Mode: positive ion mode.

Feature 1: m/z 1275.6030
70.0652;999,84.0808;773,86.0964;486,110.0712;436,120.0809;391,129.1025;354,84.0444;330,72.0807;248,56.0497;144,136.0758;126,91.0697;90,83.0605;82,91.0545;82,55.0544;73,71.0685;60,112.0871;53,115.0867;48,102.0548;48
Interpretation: By mass alone: 136.0758 C8H10NO+, 112.0871 C5H10N3+, 110.0712 C5H8N3+, 91.0545 C7H7+, 86.0964 C5H12N+, 84.0808 C5H10N+, 84.0444 C4H6NO+, 83.0605 C4H7N2+, 72.0807 C4H10N+, 70.0652 C4H8N+, 56.0497 C3H6N+, 55.0544 C4H7+. Formula: undetermined. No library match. Eluted at 293 s.

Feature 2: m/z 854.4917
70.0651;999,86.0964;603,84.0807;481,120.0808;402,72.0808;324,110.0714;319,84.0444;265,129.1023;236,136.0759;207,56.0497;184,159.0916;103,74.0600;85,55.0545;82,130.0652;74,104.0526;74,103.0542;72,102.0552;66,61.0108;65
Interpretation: By mass alone: 159.0916 C10H11N2+, 136.0759 C8H10NO+, 130.0652 C9H8N+, 110.0714 C5H8N3+, 103.0542 C8H7+, 102.0552 C4H8NO2+, 86.0964 C5H12N+, 84.0807 C5H10N+, 84.0444 C4H6NO+, 74.0600 C3H8NO+, 72.0808 C4H10N+, 70.0651 C4H8N+, 56.0497 C3H6N+, 55.0545 C4H7+. Formula: undetermined. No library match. Eluted at 297 s.

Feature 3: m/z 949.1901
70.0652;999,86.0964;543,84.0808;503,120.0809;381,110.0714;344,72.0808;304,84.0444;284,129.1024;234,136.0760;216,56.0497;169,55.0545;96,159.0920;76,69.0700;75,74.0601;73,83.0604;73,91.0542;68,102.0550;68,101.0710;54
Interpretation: By mass alone: 159.0920 C10H11N2+, 136.0760 C8H10NO+, 110.0714 C5H8N3+, 102.0550 C4H8NO2+, 101.0710 C4H9N2O+, 91.0542 C7H7+, 86.0964 C5H12N+, 84.0808 C5H10N+, 84.0444 C4H6NO+, 83.0604 C4H7N2+, 74.0601 C3H8NO+, 72.0808 C4H10N+, 70.0652 C4H8N+, 69.0700 C5H9+, 56.0497 C3H6N+, 55.0545 C4H7+. Formula: undetermined. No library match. Eluted at 302 s.

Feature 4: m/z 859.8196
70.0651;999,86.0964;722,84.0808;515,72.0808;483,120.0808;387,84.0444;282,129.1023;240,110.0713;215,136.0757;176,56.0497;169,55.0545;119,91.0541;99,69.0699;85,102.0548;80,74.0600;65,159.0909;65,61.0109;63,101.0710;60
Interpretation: By mass alone: 136.0757 C8H10NO+, 110.0713 C5H8N3+, 102.0548 C4H8NO2+, 101.0710 C4H9N2O+, 91.0541 C7H7+, 86.0964 C5H12N+, 84.0808 C5H10N+, 84.0444 C4H6NO+, 74.0600 C3H8NO+, 72.0808 C4H10N+, 70.0651 C4H8N+, 69.0699 C5H9+, 56.0497 C3H6N+, 55.0545 C4H7+. Formula: undetermined. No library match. Eluted at 295 s.

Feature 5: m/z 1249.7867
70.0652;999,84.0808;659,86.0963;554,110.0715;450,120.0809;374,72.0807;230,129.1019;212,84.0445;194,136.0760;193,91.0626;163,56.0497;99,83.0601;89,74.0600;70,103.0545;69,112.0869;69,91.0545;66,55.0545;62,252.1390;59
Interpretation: By mass alone: 136.0760 C8H10NO+, 112.0869 C5H10N3+, 110.0715 C5H8N3+, 103.0545 C8H7+, 91.0545 C7H7+, 86.0963 C5H12N+, 84.0808 C5H10N+, 84.0445 C4H6NO+, 83.0601 C4H7N2+, 74.0600 C3H8NO+, 72.0807 C4H10N+, 70.0652 C4H8N+, 56.0497 C3H6N+, 55.0545 C4H7+. Formula: undetermined. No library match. Eluted at 299 s.

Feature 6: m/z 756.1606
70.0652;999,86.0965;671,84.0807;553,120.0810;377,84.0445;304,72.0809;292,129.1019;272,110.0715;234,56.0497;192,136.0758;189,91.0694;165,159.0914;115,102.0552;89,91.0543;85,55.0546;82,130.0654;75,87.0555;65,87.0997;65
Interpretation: By mass alone: 159.0914 C10H11N2+, 136.0758 C8H10NO+, 130.0654 C9H8N+, 110.0715 C5H8N3+, 102.0552 C4H8NO2+, 91.0543 C7H7+, 87.0555 C3H7N2O+, 86.0965 C5H12N+, 84.0807 C5H10N+, 84.0445 C4H6NO+, 72.0809 C4H10N+, 70.0652 C4H8N+, 56.0497 C3H6N+, 55.0546 C4H7+. Formula: undetermined. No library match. Eluted at 301 s.

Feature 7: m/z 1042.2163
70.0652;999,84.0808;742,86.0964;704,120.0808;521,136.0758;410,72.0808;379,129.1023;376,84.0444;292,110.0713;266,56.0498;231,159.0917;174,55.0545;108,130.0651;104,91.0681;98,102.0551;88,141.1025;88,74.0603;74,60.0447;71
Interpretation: By mass alone: 159.0917 C10H11N2+, 141.1025 C7H13N2O+, 136.0758 C8H10NO+, 130.0651 C9H8N+, 110.0713 C5H8N3+, 102.0551 C4H8NO2+, 86.0964 C5H12N+, 84.0808 C5H10N+, 84.0444 C4H6NO+, 74.0603 C3H8NO+, 72.0808 C4H10N+, 70.0652 C4H8N+, 60.0447 C2H6NO+, 56.0498 C3H6N+, 55.0545 C4H7+. Formula: undetermined. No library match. Eluted at 299 s.

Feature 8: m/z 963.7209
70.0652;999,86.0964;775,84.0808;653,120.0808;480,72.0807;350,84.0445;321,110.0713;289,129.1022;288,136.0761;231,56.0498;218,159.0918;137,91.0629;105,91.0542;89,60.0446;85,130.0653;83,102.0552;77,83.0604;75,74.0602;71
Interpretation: By mass alone: 159.0918 C10H11N2+, 136.0761 C8H10NO+, 130.0653 C9H8N+, 110.0713 C5H8N3+, 102.0552 C4H8NO2+, 91.0542 C7H7+, 86.0964 C5H12N+, 84.0808 C5H10N+, 84.0445 C4H6NO+, 83.0604 C4H7N2+, 74.0602 C3H8NO+, 72.0807 C4H10N+, 70.0652 C4H8N+, 60.0446 C2H6NO+, 56.0498 C3H6N+. Formula: undetermined. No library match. Eluted at 303 s.

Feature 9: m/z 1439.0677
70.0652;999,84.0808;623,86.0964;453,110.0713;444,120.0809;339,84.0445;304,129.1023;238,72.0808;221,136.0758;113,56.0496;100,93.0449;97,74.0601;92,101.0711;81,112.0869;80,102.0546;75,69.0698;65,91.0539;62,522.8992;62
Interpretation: By mass alone: 136.0758 C8H10NO+, 112.0869 C5H10N3+, 110.0713 C5H8N3+, 102.0546 C4H8NO2+, 101.0711 C4H9N2O+, 93.0449 C5H5N2+, 91.0539 C7H7+, 86.0964 C5H12N+, 84.0808 C5H10N+, 84.0445 C4H6NO+, 74.0601 C3H8NO+, 72.0808 C4H10N+, 70.0652 C4H8N+, 69.0698 C5H9+, 56.0496 C3H6N+. Formula: undetermined. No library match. Eluted at 299 s.

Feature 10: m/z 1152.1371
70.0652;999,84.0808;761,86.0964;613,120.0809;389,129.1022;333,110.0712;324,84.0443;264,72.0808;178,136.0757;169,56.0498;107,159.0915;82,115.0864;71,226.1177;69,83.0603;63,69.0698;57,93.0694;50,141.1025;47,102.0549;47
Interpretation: By mass alone: 159.0915 C10H11N2+, 136.0757 C8H10NO+, 115.0864 C5H11N2O+, 110.0712 C5H8N3+, 86.0964 C5H12N+, 84.0808 C5H10N+, 84.0443 C4H6NO+, 83.0603 C4H7N2+, 72.0808 C4H10N+, 70.0652 C4H8N+, 69.0698 C5H9+, 56.0498 C3H6N+. Formula: undetermined. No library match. Eluted at 292 s.

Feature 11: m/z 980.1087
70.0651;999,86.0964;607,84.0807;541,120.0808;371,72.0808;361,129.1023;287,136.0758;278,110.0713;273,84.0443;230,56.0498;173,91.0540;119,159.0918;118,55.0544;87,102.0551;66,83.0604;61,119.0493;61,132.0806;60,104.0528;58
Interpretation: By mass alone: 159.0918 C10H11N2+, 136.0758 C8H10NO+, 132.0806 C9H10N+, 110.0713 C5H8N3+, 102.0551 C4H8NO2+, 91.0540 C7H7+, 86.0964 C5H12N+, 84.0807 C5H10N+, 84.0443 C4H6NO+, 83.0604 C4H7N2+, 72.0808 C4H10N+, 70.0651 C4H8N+, 56.0498 C3H6N+, 55.0544 C4H7+. Formula: undetermined. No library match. Eluted at 298 s.

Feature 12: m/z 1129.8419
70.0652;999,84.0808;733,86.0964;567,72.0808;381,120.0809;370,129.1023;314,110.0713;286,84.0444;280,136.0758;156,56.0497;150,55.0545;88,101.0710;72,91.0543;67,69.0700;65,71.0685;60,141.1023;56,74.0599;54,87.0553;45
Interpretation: By mass alone: 141.1023 C7H13N2O+, 136.0758 C8H10NO+, 110.0713 C5H8N3+, 101.0710 C4H9N2O+, 91.0543 C7H7+, 86.0964 C5H12N+, 84.0808 C5H10N+, 84.0444 C4H6NO+, 74.0599 C3H8NO+, 72.0808 C4H10N+, 70.0652 C4H8N+, 69.0700 C5H9+, 56.0497 C3H6N+, 55.0545 C4H7+. Formula: undetermined. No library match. Eluted at 292 s.

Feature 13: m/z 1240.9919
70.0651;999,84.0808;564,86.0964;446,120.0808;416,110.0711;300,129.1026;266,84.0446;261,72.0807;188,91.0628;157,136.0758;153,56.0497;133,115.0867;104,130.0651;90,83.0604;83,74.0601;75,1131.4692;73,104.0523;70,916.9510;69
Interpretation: By mass alone: 136.0758 C8H10NO+, 130.0651 C9H8N+, 115.0867 C5H11N2O+, 110.0711 C5H8N3+, 86.0964 C5H12N+, 84.0808 C5H10N+, 84.0446 C4H6NO+, 83.0604 C4H7N2+, 74.0601 C3H8NO+, 72.0807 C4H10N+, 70.0651 C4H8N+, 56.0497 C3H6N+. Formula: undetermined. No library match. Eluted at 295 s.

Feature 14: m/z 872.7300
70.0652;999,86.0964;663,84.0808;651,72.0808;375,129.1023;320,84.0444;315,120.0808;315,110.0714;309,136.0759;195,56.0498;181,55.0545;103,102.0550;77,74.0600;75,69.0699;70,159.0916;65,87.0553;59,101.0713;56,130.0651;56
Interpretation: By mass alone: 159.0916 C10H11N2+, 136.0759 C8H10NO+, 130.0651 C9H8N+, 110.0714 C5H8N3+, 102.0550 C4H8NO2+, 101.0713 C4H9N2O+, 87.0553 C3H7N2O+, 86.0964 C5H12N+, 84.0808 C5H10N+, 84.0444 C4H6NO+, 74.0600 C3H8NO+, 72.0808 C4H10N+, 70.0652 C4H8N+, 69.0699 C5H9+, 56.0498 C3H6N+, 55.0545 C4H7+. Formula: undetermined. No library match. Eluted at 301 s.

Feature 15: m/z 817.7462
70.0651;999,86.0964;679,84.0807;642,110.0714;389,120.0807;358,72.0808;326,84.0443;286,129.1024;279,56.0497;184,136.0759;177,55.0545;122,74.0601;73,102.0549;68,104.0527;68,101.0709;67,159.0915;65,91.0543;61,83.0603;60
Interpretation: By mass alone: 159.0915 C10H11N2+, 136.0759 C8H10NO+, 110.0714 C5H8N3+, 102.0549 C4H8NO2+, 101.0709 C4H9N2O+, 91.0543 C7H7+, 86.0964 C5H12N+, 84.0807 C5H10N+, 84.0443 C4H6NO+, 83.0603 C4H7N2+, 74.0601 C3H8NO+, 72.0808 C4H10N+, 70.0651 C4H8N+, 56.0497 C3H6N+, 55.0545 C4H7+. Formula: undetermined. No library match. Eluted at 303 s.

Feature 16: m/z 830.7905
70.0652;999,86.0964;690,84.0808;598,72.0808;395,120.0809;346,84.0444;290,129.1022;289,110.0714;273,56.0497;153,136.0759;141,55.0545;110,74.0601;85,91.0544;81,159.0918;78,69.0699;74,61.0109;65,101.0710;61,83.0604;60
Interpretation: By mass alone: 159.0918 C10H11N2+, 136.0759 C8H10NO+, 110.0714 C5H8N3+, 101.0710 C4H9N2O+, 91.0544 C7H7+, 86.0964 C5H12N+, 84.0808 C5H10N+, 84.0444 C4H6NO+, 83.0604 C4H7N2+, 74.0601 C3H8NO+, 72.0808 C4H10N+, 70.0652 C4H8N+, 69.0699 C5H9+, 56.0497 C3H6N+, 55.0545 C4H7+. Formula: undetermined. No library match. Eluted at 302 s.

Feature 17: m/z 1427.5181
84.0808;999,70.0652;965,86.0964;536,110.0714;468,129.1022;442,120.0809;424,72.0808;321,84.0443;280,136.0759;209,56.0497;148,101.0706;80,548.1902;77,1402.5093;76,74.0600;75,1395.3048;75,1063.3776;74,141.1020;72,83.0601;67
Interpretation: By mass alone: 141.1020 C7H13N2O+, 136.0759 C8H10NO+, 110.0714 C5H8N3+, 101.0706 C4H9N2O+, 86.0964 C5H12N+, 84.0808 C5H10N+, 84.0443 C4H6NO+, 83.0601 C4H7N2+, 74.0600 C3H8NO+, 72.0808 C4H10N+, 70.0652 C4H8N+, 56.0497 C3H6N+. Formula: undetermined. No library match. Eluted at 292 s.

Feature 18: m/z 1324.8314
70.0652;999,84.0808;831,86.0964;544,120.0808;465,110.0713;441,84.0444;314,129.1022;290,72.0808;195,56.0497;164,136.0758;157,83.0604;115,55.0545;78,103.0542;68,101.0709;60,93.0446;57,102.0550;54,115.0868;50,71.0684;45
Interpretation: By mass alone: 136.0758 C8H10NO+, 110.0713 C5H8N3+, 103.0542 C8H7+, 102.0550 C4H8NO2+, 101.0709 C4H9N2O+, 93.0446 C5H5N2+, 86.0964 C5H12N+, 84.0808 C5H10N+, 84.0444 C4H6NO+, 83.0604 C4H7N2+, 72.0808 C4H10N+, 70.0652 C4H8N+, 56.0497 C3H6N+, 55.0545 C4H7+. Formula: undetermined. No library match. Eluted at 293 s.

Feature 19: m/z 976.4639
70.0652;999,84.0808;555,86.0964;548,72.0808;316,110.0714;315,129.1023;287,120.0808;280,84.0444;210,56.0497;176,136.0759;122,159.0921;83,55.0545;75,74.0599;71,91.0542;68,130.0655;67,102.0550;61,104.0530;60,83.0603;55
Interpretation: By mass alone: 159.0921 C10H11N2+, 136.0759 C8H10NO+, 130.0655 C9H8N+, 110.0714 C5H8N3+, 102.0550 C4H8NO2+, 91.0542 C7H7+, 86.0964 C5H12N+, 84.0808 C5H10N+, 84.0444 C4H6NO+, 83.0603 C4H7N2+, 74.0599 C3H8NO+, 72.0808 C4H10N+, 70.0652 C4H8N+, 56.0497 C3H6N+, 55.0545 C4H7+. Formula: undetermined. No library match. Eluted at 297 s.

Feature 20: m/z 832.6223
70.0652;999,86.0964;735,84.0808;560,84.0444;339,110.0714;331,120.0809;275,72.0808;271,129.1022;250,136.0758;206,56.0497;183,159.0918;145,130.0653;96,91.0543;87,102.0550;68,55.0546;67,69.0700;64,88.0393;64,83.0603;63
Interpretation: By mass alone: 159.0918 C10H11N2+, 136.0758 C8H10NO+, 130.0653 C9H8N+, 110.0714 C5H8N3+, 102.0550 C4H8NO2+, 91.0543 C7H7+, 88.0393 C3H6NO2+, 86.0964 C5H12N+, 84.0808 C5H10N+, 84.0444 C4H6NO+, 83.0603 C4H7N2+, 72.0808 C4H10N+, 70.0652 C4H8N+, 69.0700 C5H9+, 56.0497 C3H6N+, 55.0546 C4H7+. Formula: undetermined. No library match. Eluted at 297 s.

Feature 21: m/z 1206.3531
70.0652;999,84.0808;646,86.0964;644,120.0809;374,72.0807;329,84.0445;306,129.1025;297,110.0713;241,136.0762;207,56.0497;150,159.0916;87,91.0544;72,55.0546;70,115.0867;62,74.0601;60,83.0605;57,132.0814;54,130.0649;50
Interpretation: By mass alone: 159.0916 C10H11N2+, 136.0762 C8H10NO+, 132.0814 C9H10N+, 130.0649 C9H8N+, 115.0867 C5H11N2O+, 110.0713 C5H8N3+, 91.0544 C7H7+, 86.0964 C5H12N+, 84.0808 C5H10N+, 84.0445 C4H6NO+, 83.0605 C4H7N2+, 74.0601 C3H8NO+, 72.0807 C4H10N+, 70.0652 C4H8N+, 56.0497 C3H6N+, 55.0546 C4H7+. Formula: undetermined. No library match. Eluted at 303 s.

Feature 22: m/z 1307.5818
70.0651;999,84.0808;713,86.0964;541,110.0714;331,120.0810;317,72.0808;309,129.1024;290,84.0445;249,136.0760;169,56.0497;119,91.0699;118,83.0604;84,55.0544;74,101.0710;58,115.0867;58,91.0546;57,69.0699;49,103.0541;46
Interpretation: By mass alone: 136.0760 C8H10NO+, 115.0867 C5H11N2O+, 110.0714 C5H8N3+, 101.0710 C4H9N2O+, 91.0546 C7H7+, 86.0964 C5H12N+, 84.0808 C5H10N+, 84.0445 C4H6NO+, 83.0604 C4H7N2+, 72.0808 C4H10N+, 70.0651 C4H8N+, 56.0497 C3H6N+, 55.0544 C4H7+. Formula: undetermined. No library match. Eluted at 294 s.

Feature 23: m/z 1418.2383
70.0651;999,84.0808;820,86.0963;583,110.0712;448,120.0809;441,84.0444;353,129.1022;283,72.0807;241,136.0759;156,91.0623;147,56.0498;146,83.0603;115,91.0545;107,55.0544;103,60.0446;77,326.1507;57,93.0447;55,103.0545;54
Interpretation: By mass alone: 136.0759 C8H10NO+, 110.0712 C5H8N3+, 103.0545 C8H7+, 93.0447 C5H5N2+, 91.0545 C7H7+, 86.0963 C5H12N+, 84.0808 C5H10N+, 84.0444 C4H6NO+, 83.0603 C4H7N2+, 72.0807 C4H10N+, 70.0651 C4H8N+, 60.0446 C2H6NO+, 56.0498 C3H6N+, 55.0544 C4H7+. Formula: undetermined. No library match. Eluted at 293 s.

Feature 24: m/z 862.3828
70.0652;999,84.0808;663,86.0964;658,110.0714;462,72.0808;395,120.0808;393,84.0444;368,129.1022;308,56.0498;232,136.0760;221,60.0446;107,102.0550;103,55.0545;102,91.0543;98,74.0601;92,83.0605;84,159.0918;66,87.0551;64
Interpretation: By mass alone: 159.0918 C10H11N2+, 136.0760 C8H10NO+, 110.0714 C5H8N3+, 102.0550 C4H8NO2+, 91.0543 C7H7+, 87.0551 C3H7N2O+, 86.0964 C5H12N+, 84.0808 C5H10N+, 84.0444 C4H6NO+, 83.0605 C4H7N2+, 74.0601 C3H8NO+, 72.0808 C4H10N+, 70.0652 C4H8N+, 60.0446 C2H6NO+, 56.0498 C3H6N+, 55.0545 C4H7+. Formula: undetermined. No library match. Eluted at 297 s.

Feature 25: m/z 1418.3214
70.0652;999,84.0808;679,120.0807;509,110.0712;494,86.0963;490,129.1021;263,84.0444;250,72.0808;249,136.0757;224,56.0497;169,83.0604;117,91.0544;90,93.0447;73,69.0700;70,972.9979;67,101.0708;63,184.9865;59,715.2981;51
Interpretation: By mass alone: 136.0757 C8H10NO+, 110.0712 C5H8N3+, 101.0708 C4H9N2O+, 93.0447 C5H5N2+, 91.0544 C7H7+, 86.0963 C5H12N+, 84.0808 C5H10N+, 84.0444 C4H6NO+, 83.0604 C4H7N2+, 72.0808 C4H10N+, 70.0652 C4H8N+, 69.0700 C5H9+, 56.0497 C3H6N+. Formula: undetermined. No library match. Eluted at 293 s.

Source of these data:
Sample origin: Mus musculus
Instrument: Q Exactive
Sample metadata: extract: 70% methanol; material: liver
Project: BAAT knockout mouse metabolome
Keywords: Mouse, bile acid, BAAT
